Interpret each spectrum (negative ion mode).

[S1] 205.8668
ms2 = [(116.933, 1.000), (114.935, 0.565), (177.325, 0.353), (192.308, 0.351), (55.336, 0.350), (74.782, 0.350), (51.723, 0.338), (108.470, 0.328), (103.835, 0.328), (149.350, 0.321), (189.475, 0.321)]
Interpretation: Reads as inorganic or metal-containing ion. (p = 0.80). RT = 0.1 min Collision energy 30.

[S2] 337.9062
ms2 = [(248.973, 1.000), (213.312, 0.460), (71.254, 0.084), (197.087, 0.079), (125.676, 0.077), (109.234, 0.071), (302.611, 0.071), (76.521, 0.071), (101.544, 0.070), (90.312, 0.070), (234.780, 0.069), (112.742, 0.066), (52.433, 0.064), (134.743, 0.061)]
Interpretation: Reads as inorganic or metal-containing ion. A better scan would help confirm this. (p = 0.78). RT = 0.1 min Collision energy 30.

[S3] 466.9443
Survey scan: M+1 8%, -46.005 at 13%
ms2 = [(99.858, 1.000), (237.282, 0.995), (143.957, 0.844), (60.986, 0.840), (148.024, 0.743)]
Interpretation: Reads as inorganic or metal-containing ion. (p = 0.65). RT = 0.1 min Collision energy 30.

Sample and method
Mass spectrometer: Thermo Q Exactive HF-X Orbitrap
Study design: Lipidomics of plasma lipoprotein fractions separated by size exclusion chromatography from transgenic mice carrying human PNPLA3 I148M or wild-type PNPLA3. The aim is to compare triglyceride abundance across VLDL fractions to assess VLDL secretion differences.
Sample metadata: run type: pooled QC; method: reversed phase C30, polarity switching; chromatography: Reversed phase; Thermo Accucore C30 (150 x 2.1 mm, 2.6 µm); material: Blood (plasma); sample source: Plasma VLDL Fraction
Study: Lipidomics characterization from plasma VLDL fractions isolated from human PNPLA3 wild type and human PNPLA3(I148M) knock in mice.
